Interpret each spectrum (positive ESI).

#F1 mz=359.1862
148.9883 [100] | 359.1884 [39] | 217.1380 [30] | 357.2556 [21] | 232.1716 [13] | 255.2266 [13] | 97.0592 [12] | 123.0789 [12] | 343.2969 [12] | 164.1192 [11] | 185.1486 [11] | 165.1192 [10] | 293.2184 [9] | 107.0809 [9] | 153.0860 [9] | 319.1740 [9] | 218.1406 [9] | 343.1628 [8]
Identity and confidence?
Likely formula C16H32O5S ([M+Na]+, ion C16H32NaO5S+). A better scan would help confirm this. Retention 5.8 min.
Ranked candidates for C16H32O5S [M+Na]+: 2-tetradecanoyloxyethanesulfonic acid, CCCCCCCCCCCCCC(=O)OCCS(=O)(=O)O 12%; something else 88%
Assigned peaks: 148.9883 C2H6NaO4S+; 359.1884 C16H32NaO5S+ (precursor)

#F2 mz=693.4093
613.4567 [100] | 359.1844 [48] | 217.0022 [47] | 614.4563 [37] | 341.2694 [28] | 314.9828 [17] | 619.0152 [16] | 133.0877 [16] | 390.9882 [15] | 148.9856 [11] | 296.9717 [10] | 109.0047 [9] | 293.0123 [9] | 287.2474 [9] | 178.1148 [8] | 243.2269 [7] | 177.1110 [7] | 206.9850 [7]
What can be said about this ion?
Losses from the precursor: SO3 to 613.4567. Retention 5.7 min.

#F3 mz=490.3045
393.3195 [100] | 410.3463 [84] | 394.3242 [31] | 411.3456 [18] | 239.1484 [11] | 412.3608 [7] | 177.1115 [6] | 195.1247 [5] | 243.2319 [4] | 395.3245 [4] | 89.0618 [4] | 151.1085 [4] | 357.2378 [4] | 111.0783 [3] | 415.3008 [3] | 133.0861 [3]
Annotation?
Likely formula C21H44O9S ([M+NH4]+, ion C21H48NO9S+). Retention 5.6 min.

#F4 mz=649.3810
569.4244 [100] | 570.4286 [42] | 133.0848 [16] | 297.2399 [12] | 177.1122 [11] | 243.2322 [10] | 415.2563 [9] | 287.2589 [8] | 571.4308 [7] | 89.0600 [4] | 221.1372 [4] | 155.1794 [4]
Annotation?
Likely formula C29H60O13S ([M+H]+, ion C29H61O13S+). Likely class: Organic sulfuric acids and derivatives. Retention 5.7 min.
Ranked candidates for C29H60O13S [M+H]+: CCCCCCCCCCCOCCOCCOCCOCCOCCOCCOCCOCCOCCOS(=O)(=O)O (in silico) 19%; something else 81%
Assigned peaks: 89.0600 C4H9O2+; 133.0848 C6H13O3+; 177.1122 C8H17O4+; 243.2322 C15H31O2+; 287.2589 C17H35O3+; 297.2399 C18H33O3+; 415.2563 C18H39O10+; 569.4244 C29H61O10+ loss of SO3

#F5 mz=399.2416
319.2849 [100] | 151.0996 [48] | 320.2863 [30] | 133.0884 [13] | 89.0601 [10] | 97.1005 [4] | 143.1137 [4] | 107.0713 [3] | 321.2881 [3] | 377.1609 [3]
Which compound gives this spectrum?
Likely formula C18H38O7S ([M+H]+, ion C18H39O7S+). A better scan would help confirm this. Retention 5.8 min.
Ranked candidates for C18H38O7S [M+H]+: 2-[2-(2-dodecoxyethoxy)ethoxy]ethyl hydrogen sulfate, CCCCCCCCCCCCOCCOCCOCCOS(=O)(=O)O 40%; something else 60%
Assigned peaks: 89.0601 C4H9O2+; 97.1005 C7H13+; 319.2849 C18H39O4+ loss of SO3

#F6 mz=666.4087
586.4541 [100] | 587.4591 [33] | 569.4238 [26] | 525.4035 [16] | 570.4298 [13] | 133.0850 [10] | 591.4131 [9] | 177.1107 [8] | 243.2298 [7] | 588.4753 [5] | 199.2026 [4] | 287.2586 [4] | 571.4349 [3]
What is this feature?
Likely formula C29H60O13S ([M+NH4]+, ion C29H64NO13S+). Retention 5.7 min.

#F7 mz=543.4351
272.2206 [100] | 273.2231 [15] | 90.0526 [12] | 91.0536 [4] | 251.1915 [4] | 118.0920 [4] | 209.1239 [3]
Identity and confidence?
Tentative composition C30H59N2O6+. Retention 5.8 min.
Assigned peaks: 272.2206 C15H30NO3+

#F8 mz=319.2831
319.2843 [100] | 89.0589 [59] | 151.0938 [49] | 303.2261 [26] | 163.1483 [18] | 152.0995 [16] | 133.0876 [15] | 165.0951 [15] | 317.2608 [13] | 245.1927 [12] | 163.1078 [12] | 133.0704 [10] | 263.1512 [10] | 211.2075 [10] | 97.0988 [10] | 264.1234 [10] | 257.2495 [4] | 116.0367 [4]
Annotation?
[M+H]+ of C18H38O4; a weak lead is Triethylene Glycol Monododecyl Ether, CCCCCCCCCCCCOCCOCCOCCO or something close to it. Retention 5.8 min.

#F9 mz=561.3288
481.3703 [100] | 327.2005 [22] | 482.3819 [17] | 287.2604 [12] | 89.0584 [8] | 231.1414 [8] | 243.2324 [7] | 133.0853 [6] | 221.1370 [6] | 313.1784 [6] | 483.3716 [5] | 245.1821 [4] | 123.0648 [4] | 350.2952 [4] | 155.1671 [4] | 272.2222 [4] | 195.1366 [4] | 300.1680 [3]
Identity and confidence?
Likely CCCCCCCCCCCOCCOCCOCCOCCOCCOCCOCCOS(=O)(=O)O or a close isomer (C25H52O11S, [M+H]+). Likely class: Organic sulfuric acids and derivatives. Retention 5.7 min.
Ranked candidates for C25H52O11S [M+H]+: CCCCCCCCCCCOCCOCCOCCOCCOCCOCCOCCOS(=O)(=O)O 70%; something else 30%
Assigned peaks: 89.0584 C4H9O2+; 123.0648 C4H11O4+; 133.0853 C6H13O3+; 231.1414 C12H23O2S+; 243.2324 C15H31O2+; 327.2005 C14H31O8+; 481.3703 C25H53O8+ loss of SO3

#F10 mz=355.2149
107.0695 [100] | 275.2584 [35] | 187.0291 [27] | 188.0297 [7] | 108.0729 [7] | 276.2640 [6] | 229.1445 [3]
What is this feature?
Tentative composition C16H35O6S+. This ion alone may not settle the call. Retention 5.7 min.
Assigned peaks: 107.0695 C4H11O3+; 275.2584 C16H35O3+ loss of SO3

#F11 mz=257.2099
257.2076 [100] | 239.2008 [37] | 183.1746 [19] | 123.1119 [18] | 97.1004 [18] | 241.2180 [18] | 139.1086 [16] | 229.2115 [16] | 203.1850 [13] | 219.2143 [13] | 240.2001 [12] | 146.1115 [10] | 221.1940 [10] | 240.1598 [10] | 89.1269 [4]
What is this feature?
Losses from the precursor: H2O to 239.2008. Low-mass fragments fit 97.1004 C7H13+. Retention 5.6 min.

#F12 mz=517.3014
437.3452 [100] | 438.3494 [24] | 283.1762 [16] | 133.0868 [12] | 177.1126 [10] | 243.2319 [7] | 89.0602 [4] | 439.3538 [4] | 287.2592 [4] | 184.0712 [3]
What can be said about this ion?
Likely formula C23H48O10S ([M+H]+, ion C23H49O10S+). Retention 5.6 min.
Ranked candidates for C23H48O10S [M+H]+: CCCCCCCCCCCOCCOCCOCCOCCOCCOCCOS(=O)(=O)O (in silico) 18%; something else 82%
Assigned peaks: 89.0602 C4H9O2+; 133.0868 C6H13O3+; 177.1126 C8H17O4+; 243.2319 C15H31O2+; 283.1762 C12H27O7+; 437.3452 C23H49O7+ loss of SO3

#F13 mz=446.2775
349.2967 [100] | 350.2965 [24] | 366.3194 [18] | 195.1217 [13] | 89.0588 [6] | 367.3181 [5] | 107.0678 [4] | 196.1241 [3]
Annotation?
[M+NH4]+ of C19H40O8S; a weak lead is CCCCCCCCCCCOCCOCCOCCOCCOS(=O)(=O)O or something close to it. Likely class: Organic sulfuric acids and derivatives. Retention 5.6 min.
Ranked candidates for C19H40O8S [M+NH4]+: CCCCCCCCCCCOCCOCCOCCOCCOS(=O)(=O)O 60%; something else 40%
Assigned peaks: 89.0588 C4H9O2+; 195.1217 C8H19O5+; 349.2967 C19H41O5+ loss of H3NO3S

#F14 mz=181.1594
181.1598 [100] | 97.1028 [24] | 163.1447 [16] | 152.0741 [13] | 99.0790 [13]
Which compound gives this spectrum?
The ion is C12H21O+. A better scan would help confirm this. Retention 5.8 min.

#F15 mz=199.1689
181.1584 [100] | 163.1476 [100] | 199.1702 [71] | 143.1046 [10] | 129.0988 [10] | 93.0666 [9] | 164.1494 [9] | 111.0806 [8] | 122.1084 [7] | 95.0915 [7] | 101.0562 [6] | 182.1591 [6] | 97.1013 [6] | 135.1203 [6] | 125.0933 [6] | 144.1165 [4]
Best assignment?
Likely gamma-Dodecalactone, CCCCCCCCC1CCC(=O)O1 or a close isomer (C12H22O2, [M+H]+). Likely class: Lactones. A better scan would help confirm this. Retention 5.8 min.
Ranked candidates for C12H22O2 [M+H]+: 5-Dodecanolide, CCCCCCCC1CCCC(=O)O1 20%; gamma-Dodecalactone, CCCCCCCCC1CCC(=O)O1 12%; 8-pentyloxocan-2-one, CCCCCC1CCCCCC(=O)O1 5%; 9-butyloxonan-2-one, CCCCC1CCCCCCC(=O)O1 3%; something else 60%
Assigned peaks: 97.1013 C7H13+ loss of C5H10O2; 111.0806 C7H11O+ loss of C5H12O; 163.1476 C12H19+ loss of 2 H2O; 181.1584 C12H21O+ loss of H2O; 199.1702 C12H23O2+ (precursor)

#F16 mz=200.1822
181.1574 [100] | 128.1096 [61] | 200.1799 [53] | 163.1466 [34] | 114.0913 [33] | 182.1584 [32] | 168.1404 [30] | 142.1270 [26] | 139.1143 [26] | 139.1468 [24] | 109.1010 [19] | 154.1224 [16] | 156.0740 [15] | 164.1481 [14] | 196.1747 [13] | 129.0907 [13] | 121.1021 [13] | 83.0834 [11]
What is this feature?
Not annotated. Retention 5.8 min.

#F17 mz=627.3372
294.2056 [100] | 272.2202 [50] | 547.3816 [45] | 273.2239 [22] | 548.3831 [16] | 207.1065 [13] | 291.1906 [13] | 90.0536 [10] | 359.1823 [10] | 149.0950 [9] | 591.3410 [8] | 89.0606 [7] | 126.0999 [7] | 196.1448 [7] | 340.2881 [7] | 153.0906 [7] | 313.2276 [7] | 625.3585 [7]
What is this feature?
Likely formula C27H56O12S ([M+Na]+, ion C27H56NaO12S+). Likely class: Organic sulfuric acids and derivatives. This ion alone may not settle the call. Retention 5.7 min.
Assigned peaks: 89.0606 C4H9O2+; 149.0950 C10H13O+; 153.0906 C9H13O2+; 547.3816 C27H56NaO9+ loss of SO3; 591.3410 C26H55O12S+ loss of CHNa

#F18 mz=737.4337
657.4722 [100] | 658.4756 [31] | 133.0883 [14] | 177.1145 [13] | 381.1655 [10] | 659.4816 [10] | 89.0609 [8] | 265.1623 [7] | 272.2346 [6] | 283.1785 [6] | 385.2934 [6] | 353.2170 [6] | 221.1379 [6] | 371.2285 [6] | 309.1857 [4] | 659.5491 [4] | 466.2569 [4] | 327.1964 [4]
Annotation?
Likely formula C33H68O15S ([M+H]+, ion C33H69O15S+). Retention 5.7 min.
Ranked candidates for C33H68O15S [M+H]+: CCCCCCCCCCCOCCOCCOCCOCCOCCOCCOCCOCCOCCOCCOCCOS(=O)(=O)O (in silico) 18%; something else 82%
Assigned peaks: 221.1379 C10H21O5+; 353.2170 C16H33O8+; 371.2285 C16H35O9+; 657.4722 C33H69O12+ loss of SO3

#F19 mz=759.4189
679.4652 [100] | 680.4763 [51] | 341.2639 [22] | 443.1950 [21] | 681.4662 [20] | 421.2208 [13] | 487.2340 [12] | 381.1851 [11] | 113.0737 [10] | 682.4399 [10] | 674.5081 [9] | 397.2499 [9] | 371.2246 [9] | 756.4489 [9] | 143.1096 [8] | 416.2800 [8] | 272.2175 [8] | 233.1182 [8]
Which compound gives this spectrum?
Tentative composition C33H68NaO15S+. This ion alone may not settle the call. Retention 5.8 min.

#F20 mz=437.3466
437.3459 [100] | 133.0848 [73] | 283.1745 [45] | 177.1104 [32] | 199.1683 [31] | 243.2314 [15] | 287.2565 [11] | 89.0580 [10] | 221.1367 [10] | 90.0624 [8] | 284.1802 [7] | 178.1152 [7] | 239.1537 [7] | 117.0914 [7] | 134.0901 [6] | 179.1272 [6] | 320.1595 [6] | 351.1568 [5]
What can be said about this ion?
Likely formula C23H48O7 ([M+H]+, ion C23H49O7+). Likely class: Organooxygen compounds. Retention 5.7 min.
Ranked candidates for C23H48O7 [M+H]+: CCCCCCCCCCCOCCOCCOCCOCCOCCOCCO 40%; something else 60%
Assigned peaks: 117.0914 C6H13O2+; 133.0848 C6H13O3+; 177.1104 C8H17O4+; 179.1272 C8H19O4+; 199.1683 C12H23O2+; 221.1367 C10H21O5+; 243.2314 C15H31O2+ loss of C8H18O5; 283.1745 C12H27O7+ loss of C11H22; 287.2565 C17H35O3+ loss of C6H14O4; 437.3459 C23H49O7+ (precursor)

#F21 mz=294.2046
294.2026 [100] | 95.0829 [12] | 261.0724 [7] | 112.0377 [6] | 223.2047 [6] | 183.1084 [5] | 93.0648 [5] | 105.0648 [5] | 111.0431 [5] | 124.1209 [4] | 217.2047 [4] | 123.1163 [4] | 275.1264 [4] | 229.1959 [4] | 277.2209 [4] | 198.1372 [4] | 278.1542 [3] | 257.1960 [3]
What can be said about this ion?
Low-mass fragments fit 123.1163 C9H15+. Retention 5.8 min.

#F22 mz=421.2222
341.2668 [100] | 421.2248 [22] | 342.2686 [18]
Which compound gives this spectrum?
[M+Na]+ of C18H38O7S; a weak lead is 2-[2-(2-dodecoxyethoxy)ethoxy]ethyl hydrogen sulfate, CCCCCCCCCCCCOCCOCCOCCOS(=O)(=O)O or something close to it. Retention 5.8 min.
Ranked candidates for C18H38O7S [M+Na]+: 2-[2-(2-dodecoxyethoxy)ethoxy]ethyl hydrogen sulfate, CCCCCCCCCCCCOCCOCCOCCOS(=O)(=O)O 52%; something else 48%
Assigned peaks: 341.2668 C18H38NaO4+ loss of SO3; 421.2248 C18H38NaO7S+ (precursor)

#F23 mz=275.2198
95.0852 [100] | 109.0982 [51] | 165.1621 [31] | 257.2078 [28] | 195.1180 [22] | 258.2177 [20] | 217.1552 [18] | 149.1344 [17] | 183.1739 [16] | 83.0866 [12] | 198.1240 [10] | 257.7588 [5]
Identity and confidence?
Probably MG 12:0, C15H30O4, as [M+H]+. A better scan would help confirm this. Retention 5.6 min.
Assigned peaks: 83.0866 C6H11+ loss of C9H20O4; 95.0852 C7H11+ loss of C8H20O4; 165.1621 C12H21+ loss of C3H10O4; 183.1739 C12H23O+ loss of C3H8O3

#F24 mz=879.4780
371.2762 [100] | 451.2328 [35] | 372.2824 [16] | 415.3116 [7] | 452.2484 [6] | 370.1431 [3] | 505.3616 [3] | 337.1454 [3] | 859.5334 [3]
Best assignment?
Tentative composition C38H80NaO16S2+. Retention 5.6 min.
Ranked candidates for C19H40O8S [2M+Na]+: CCCCCCCCCCCOCCOCCOCCOCCOS(=O)(=O)O 30%; something else 70%

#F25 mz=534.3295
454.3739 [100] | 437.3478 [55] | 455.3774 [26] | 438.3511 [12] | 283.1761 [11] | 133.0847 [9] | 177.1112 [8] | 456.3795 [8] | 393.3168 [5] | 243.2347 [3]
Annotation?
Likely formula C23H48O10S ([M+NH4]+, ion C23H52NO10S+). Retention 5.7 min.

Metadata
Organism or sample type: Homo sapiens
MS platform: maXis
Preparation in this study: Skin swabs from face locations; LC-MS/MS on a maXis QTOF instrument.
Sample: treatment: Colgate facial cleanser; material: facial skin swab; time: day 14, 24 hours after use
Title: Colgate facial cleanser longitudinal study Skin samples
Keywords: Facial cleanser, skin, temporal
